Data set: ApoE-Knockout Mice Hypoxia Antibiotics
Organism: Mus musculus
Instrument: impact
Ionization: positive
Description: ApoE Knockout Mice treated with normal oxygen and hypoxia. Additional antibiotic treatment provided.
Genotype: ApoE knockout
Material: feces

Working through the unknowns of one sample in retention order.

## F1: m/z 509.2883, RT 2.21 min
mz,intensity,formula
85.0281,370,C4H5O2+
121.0991,159,
126.0218,651,C2H8NO3S+
141.0178,215,C6H5O4+
144.1014,221,C7H14NO2+
147.1167,116,C11H15+
159.1176,114,C12H15+
177.1638,284,C13H21+
185.1313,166,C14H17+
187.1458,159,
195.1744,180,C13H23O+
259.1899,359,C14H27O4+
297.2042,210,C17H29O4+
330.1693,251,
383.2883,211,C21H39N2O4+
384.2732,999,C21H38NO5+
385.2770,219,
509.2870,720,C23H45N2O8S+ precursor
Interpretation: Ion C23H45N2O8S+, likely [M+H]+ of C23H44N2O8S; structure open.
Structure candidates for C23H44N2O8S [M+H]+, most likely first: C[N+](C)(C)CC(CC(=O)[O-])OC(=O)CCCCCCCCCCCCC(=O)NCCS(=O)(=O)O (in silico) 22%; other 78%

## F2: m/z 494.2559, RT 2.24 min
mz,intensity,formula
126.0218,751,C2H8NO3S+
131.0854,252,C10H11+
155.0845,247,C12H11+
159.1147,242,
183.1182,245,
197.1294,264,
199.1494,379,
208.0654,538,
209.1319,999,C16H17+
210.1372,371,
227.1420,350,C16H19O+
227.1803,335,C17H23+
319.2409,285,C24H31+
333.2206,265,C24H29O+
337.2498,411,
351.2324,231,C24H31O2+
462.2653,447,
476.2483,250,C26H38NO5S+ (H2O lost)
Interpretation: Ion formula probably C26H40NO6S+. Class: Steroids and steroid derivatives.

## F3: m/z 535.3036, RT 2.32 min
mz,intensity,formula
85.0282,208,C4H5O2+
109.1012,42,C8H13+
126.0221,402,C2H8NO3S+
135.1161,53,C10H15+
144.1017,167,C7H14NO2+
205.1956,104,C15H25+
223.2042,107,C15H27O+
251.2001,55,C16H27O2+
268.2287,71,
269.2115,96,C16H29O3+
287.2211,271,C16H31O4+
325.2365,131,C19H33O4+
353.2303,42,
358.2037,176,C18H32NO4S+
376.2134,106,C18H34NO5S+
411.3189,186,C23H43N2O4+
412.3051,999,C23H42NO5+
413.3088,198,
Interpretation: Ion formula probably C25H47N2O8S+. This scan alone may not settle the call.
Structure candidates for C25H46N2O8S [M+H]+, most likely first: C[N+](C)(C)CC(CC(=O)[O-])OC(=O)CCCCCCCC=CCCCCCC(=O)NCCS(=O)(=O)O (in silico) 13%; other 87%

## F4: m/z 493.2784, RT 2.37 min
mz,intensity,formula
111.0799,178,C7H11O+
147.1160,173,C11H15+
159.1161,189,C12H15+
161.1332,248,C12H17+
173.1316,188,C13H17+
185.1310,194,
187.1482,149,C14H19+
189.1288,170,
211.1481,225,C16H19+
215.1795,174,C16H23+
225.1641,154,C17H21+
255.2102,137,C19H27+
271.2063,361,C19H27O+
281.2252,777,C21H29+
282.2273,210,
299.2359,999,C21H31O+
300.2378,194,
317.2451,303,
Interpretation: Ion formula probably C27H41O8+. Class: Steroids and steroid derivatives.
Structure candidates, most likely first: CC(=O)C1CCC2C3CC=C4CC(OC5OC(C(=O)O)C(O)C(O)C5O)CCC4(C)C3CCC12C as [M+H]+ (in silico) 9%; 17alpha-hydroxypregnanolone glucuronide, CC(=O)C1(O)CCC2C3CCC4CC(OC5OC(C(=O)O)C(O)C(O)C5O)CCC4(C)C3CCC21C as [M+H-H2O]+ 3%; other 88%

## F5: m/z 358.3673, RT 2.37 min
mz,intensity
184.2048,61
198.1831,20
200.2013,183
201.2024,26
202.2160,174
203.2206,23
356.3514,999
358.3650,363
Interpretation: Ion C22H48NO2+, likely [M]+ of C22H48NO2; structure open.

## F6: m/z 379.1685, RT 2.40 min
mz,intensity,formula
107.0862,55,C8H11+
165.0197,42,
171.0780,45,
173.0839,121,C11H11NO+•
174.0911,92,C11H12NO+
182.0496,999,C8H10N2OS+•
187.1001,63,
188.1065,295,C12H14NO+
194.0490,268,C6H12NO4S+
197.0840,48,C7H17O4S+
201.1135,267,C13H15NO+•
202.1222,966,C13H16NO+
203.1249,69,
216.1382,464,C14H18NO+
217.1424,68,
232.1166,66,
250.1115,615,C10H20NO4S+
290.0498,49,
Interpretation: Ion formula probably C19H27N2O4S+. This scan alone may not settle the call.

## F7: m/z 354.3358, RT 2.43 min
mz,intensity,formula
50.9932,23,
91.0522,30,
95.0850,39,C7H11+
99.0435,23,C5H7O2+
107.0478,23,
107.0842,36,
145.1057,23,
147.1192,34,
165.0881,25,
189.1297,25,
198.1829,29,
200.2001,522,C12H26NO+
201.2047,79,
205.1333,22,
249.0923,23,
289.1995,26,
291.2010,36,
354.3358,999,C22H44NO2+ precursor
Interpretation: Ion C22H44NO2+, likely [M+H]+ of C22H43NO2; structure open.

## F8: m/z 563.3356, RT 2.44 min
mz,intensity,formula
85.0287,250,C4H5O2+
121.1003,168,C9H13+
126.0215,523,C2H8NO3S+
135.1154,167,
144.1029,245,
149.1329,98,C11H17+
159.1178,94,
259.2062,133,C18H27O+
277.2163,492,C18H29O2+
379.2477,131,C22H35O5+
384.2177,104,
402.2290,110,C20H36NO5S+
413.3078,106,C24H45O3S+
437.3351,170,C25H45N2O4+
438.3201,919,C25H44NO5+
439.3265,221,C22H47O8+
561.3161,93,
563.3337,999,C27H51N2O8S+ precursor
Interpretation: Ion formula probably C27H51N2O8S+.
Structure candidates for C27H50N2O8S [M+H]+, most likely first: C[N+](C)(C)CC(CC(=O)[O-])OC(=O)CCCCCCCC=CCCCCCCCC(=O)NCCS(=O)(=O)O (in silico) 18%; other 82%

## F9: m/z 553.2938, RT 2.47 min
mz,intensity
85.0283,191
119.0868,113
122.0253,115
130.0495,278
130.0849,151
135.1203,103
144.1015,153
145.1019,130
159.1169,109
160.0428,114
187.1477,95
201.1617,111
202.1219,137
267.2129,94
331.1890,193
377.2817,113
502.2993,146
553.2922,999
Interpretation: Small ions: 159.1169 C12H15+, 145.1019 C11H13+, 130.0495 C5H8NO3+, 85.0283 C4H5O2+.

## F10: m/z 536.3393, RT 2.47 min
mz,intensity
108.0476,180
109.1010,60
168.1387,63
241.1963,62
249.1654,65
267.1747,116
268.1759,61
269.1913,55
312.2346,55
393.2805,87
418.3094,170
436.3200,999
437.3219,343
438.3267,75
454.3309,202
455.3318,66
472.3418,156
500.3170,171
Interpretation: Neutral losses: 2 H2O to 500.3170. Small ions: 168.1387 C10H18NO+, 109.1010 C8H13+.

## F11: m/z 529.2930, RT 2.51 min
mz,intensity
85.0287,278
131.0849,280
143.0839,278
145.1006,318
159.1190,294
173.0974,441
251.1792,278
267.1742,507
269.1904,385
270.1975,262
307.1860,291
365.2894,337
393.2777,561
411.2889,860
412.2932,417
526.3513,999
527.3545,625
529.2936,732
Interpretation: Small ions: 145.1006 C11H13+, 131.0849 C10H11+, 85.0287 C4H5O2+.

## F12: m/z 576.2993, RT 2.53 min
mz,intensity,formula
84.0435,59,C4H6NO+
96.0428,144,
97.0277,81,C5H5O2+
98.0596,173,C5H8NO+
122.0713,57,
126.0548,862,C6H8NO2+
127.0380,74,C6H7O3+
138.0544,677,C7H8NO2+
139.0582,120,
144.0655,953,C6H10NO3+
145.0715,83,
150.0529,60,
168.0659,316,C8H10NO3+
169.0682,103,
183.1106,81,
186.0760,999,C8H12NO4+
187.0795,67,
204.0857,408,C8H14NO5+
Interpretation: Ion formula probably C27H46NO12+.

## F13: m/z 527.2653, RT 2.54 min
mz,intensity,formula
143.0857,184,C11H11+
145.1008,353,C11H13+
161.0952,152,C11H13O+
171.1167,199,C13H15+
183.1165,150,C14H15+
185.1330,181,C14H17+
223.1475,156,C17H19+
227.1425,157,C16H19O+
241.1945,228,C18H25+
267.1734,300,C19H23O+
268.1786,186,
269.1876,167,
353.2470,393,C24H33O2+
365.2827,178,C26H37O+
393.2773,856,
394.2799,217,
411.2887,999,
412.2934,259,
Interpretation: Ion C27H43O8S+, likely [M+H]+ of C27H42O8S; structure open.

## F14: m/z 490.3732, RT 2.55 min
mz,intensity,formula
85.0281,344,C4H5O2+
95.0844,58,C7H11+
109.1023,51,
121.1012,51,C9H13+
135.1161,52,C10H15+
144.1021,167,C7H14NO2+
149.1340,81,
161.1327,50,C12H17+
163.1454,61,
187.1477,55,C14H19+
191.1459,52,
219.2102,63,C16H27+
220.0266,59,
237.2201,158,C16H29O+
241.1453,66,C16H19NO+•
248.0210,107,
339.2528,221,
490.3721,999,C26H52NO7+ precursor
Interpretation: Ion formula probably C26H52NO7+.

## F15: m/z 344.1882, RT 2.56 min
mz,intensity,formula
85.0283,123,C4H5O2+
86.0602,110,C4H8NO+
97.0656,87,C6H9O+
110.0575,94,
115.0560,186,
139.9241,90,
161.1253,110,
170.1953,85,
192.1256,92,
212.1479,143,
219.1373,202,C14H19O2+
222.1857,363,C14H24NO+
226.2130,94,
238.1525,90,
239.1473,999,C14H23OS+
240.1501,132,
240.1967,159,C14H26NO2+
280.1724,85,C16H26NOS+ (CH2O2 + H2O lost)
Interpretation: Ion formula probably C17H30NO4S+. This scan alone may not settle the call.

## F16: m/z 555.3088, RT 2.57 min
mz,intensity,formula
85.0289,537,C4H5O2+
91.0509,136,C2H7N2O2+
93.0697,129,C7H9+
119.0845,120,C9H11+
121.1012,149,C9H13+
122.0258,252,
130.0499,634,C5H8NO3+
133.0652,113,C9H9O+
133.1002,171,C10H13+
144.1012,248,C7H14NO2+
149.1293,129,
157.0511,201,C10H7NO+•
164.0367,210,
183.0661,184,
189.1631,184,C14H21+
203.1800,180,C15H23+
333.2053,391,C20H29O4+
555.3076,999,C28H47N2O7S+ precursor
Interpretation: Ion formula probably C28H47N2O7S+. This scan alone may not settle the call.

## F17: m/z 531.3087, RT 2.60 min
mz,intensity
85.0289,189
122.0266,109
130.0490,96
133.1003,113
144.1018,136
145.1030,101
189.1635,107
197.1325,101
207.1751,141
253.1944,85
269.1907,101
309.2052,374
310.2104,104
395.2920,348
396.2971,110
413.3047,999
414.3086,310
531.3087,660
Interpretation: Ion formula probably C27H48O8P+. This scan alone may not settle the call.

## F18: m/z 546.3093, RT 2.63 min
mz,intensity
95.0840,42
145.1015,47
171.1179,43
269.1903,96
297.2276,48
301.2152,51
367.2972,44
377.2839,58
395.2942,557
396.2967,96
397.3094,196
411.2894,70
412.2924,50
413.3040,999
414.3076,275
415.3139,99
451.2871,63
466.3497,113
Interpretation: Ion formula probably C27H48NO8S+. This ion alone may not settle the call. Some main peaks are unassigned, so the spectrum may be mixed.

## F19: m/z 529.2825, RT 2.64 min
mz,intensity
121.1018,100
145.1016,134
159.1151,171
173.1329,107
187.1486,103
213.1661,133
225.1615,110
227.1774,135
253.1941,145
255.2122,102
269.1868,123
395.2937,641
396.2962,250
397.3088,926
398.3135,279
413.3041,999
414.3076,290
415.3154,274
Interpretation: Ion formula C27H45O8S+; adduct and structure open. Some main peaks are unassigned, so the spectrum may be mixed.

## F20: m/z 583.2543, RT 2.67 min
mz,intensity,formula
138.0206,135,
162.0222,395,
169.1333,398,C9H17N2O+
180.0322,256,
184.0761,251,C12H10NO+
244.1642,217,C11H22N3O3+
297.1236,999,C17H17N2O3+
298.1271,240,
299.1422,149,C22H19O+
367.2986,142,
453.2671,155,C31H35NO2+•
469.2547,208,
471.2758,389,
487.2608,185,C30H35N2O4+ (C3N2O2 lost)
489.2888,453,
558.0144,281,
569.2455,139,
583.2563,494,C33H35N4O6+ precursor
Interpretation: Ion formula probably C33H35N4O6+.

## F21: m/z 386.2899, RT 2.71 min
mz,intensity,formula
81.0702,72,C6H9+
85.0268,88,
95.0853,808,C7H11+
96.0899,63,
97.1004,73,C7H13+
109.1012,859,C8H13+
110.1035,68,
111.0427,45,
123.1171,275,C9H15+
144.1011,235,C7H14NO2+
165.1628,241,C12H21+
166.1672,49,
183.1744,382,C12H23O+
184.1778,49,
189.1627,55,C14H21+
207.1723,39,
327.2148,49,C18H31O5+ (C3H9N lost)
386.2902,999,C21H40NO5+ precursor
Interpretation: Ion C21H40NO5+, likely [M+H]+ of C21H39NO5; structure open.

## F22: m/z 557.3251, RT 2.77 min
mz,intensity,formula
85.0268,309,
107.0884,205,
130.0508,268,
130.0847,229,
144.1020,281,C7H14NO2+
148.1007,220,
159.1184,168,
164.0375,192,C5H10NO3S+
233.1885,252,C16H25O+
274.1090,200,C12H20NO4S+
335.2188,614,C15H31N2O6+
336.2212,204,
379.3003,165,
380.2827,152,C19H42NO4S+
409.3094,180,C20H45N2O4S+
427.3223,137,C25H47O3S+
504.3095,187,
557.3232,999,C28H49N2O7S+ precursor
Interpretation: Ion formula probably C28H49N2O7S+.

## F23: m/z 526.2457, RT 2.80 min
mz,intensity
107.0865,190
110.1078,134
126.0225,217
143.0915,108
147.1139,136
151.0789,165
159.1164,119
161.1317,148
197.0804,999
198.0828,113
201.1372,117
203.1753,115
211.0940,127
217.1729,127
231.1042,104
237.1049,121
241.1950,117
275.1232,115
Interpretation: Small ions: 161.1317 C12H17+, 159.1164 C12H15+.

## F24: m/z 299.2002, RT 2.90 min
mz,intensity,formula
95.0837,109,
105.0672,93,
129.0705,71,C10H9+
130.0788,136,
131.0860,173,C10H11+
133.1020,68,C10H13+
143.0801,97,
145.1010,999,C11H13+
146.1040,150,
159.1172,76,C12H15+
169.0994,172,
171.1156,65,C13H15+
182.1047,92,
188.0823,66,
197.1330,187,C15H17+
241.1022,71,
280.2612,85,
299.2005,321,C20H27O2+ precursor
Interpretation: Ion formula C20H27O2+; adduct and structure open. This scan alone may not settle the call.
Structure candidates for C20H28O3 [M+H-H2O]+, most likely first: CC(C)(O)c1ccc2c(c1)CCC1C(C)(C(=O)O)CCCC21C 18%; other 82%

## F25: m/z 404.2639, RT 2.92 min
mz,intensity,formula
85.0259,40,
93.0713,56,
95.0127,150,C5H3O2+
95.0859,170,C7H11+
97.1001,42,C7H13+
109.1009,219,C8H13+
111.1164,69,C8H15+
113.0235,99,C5H5O3+
123.0077,45,
123.1157,123,C9H15+
131.0334,60,C5H7O4+
137.1328,212,C10H17+
141.0182,999,C6H5O4+
142.0186,71,
159.0290,40,
161.1357,38,
193.1946,53,C14H25+
211.2046,53,C14H27O+
Interpretation: Ion C20H38NO7+, likely [M+NH4]+ of C20H34O7; structure open. This scan alone may not settle the call.
Structure candidates for C20H34O7 [M+NH4]+, most likely first: CCCCCCCCCCCCCC(=O)OCC(O)C1OC(=O)C(O)=C1O 29%; CCCCCCCCCCCCOC1=C(O)C(C(O)COC(C)=O)OC1=O 4%; other 67%
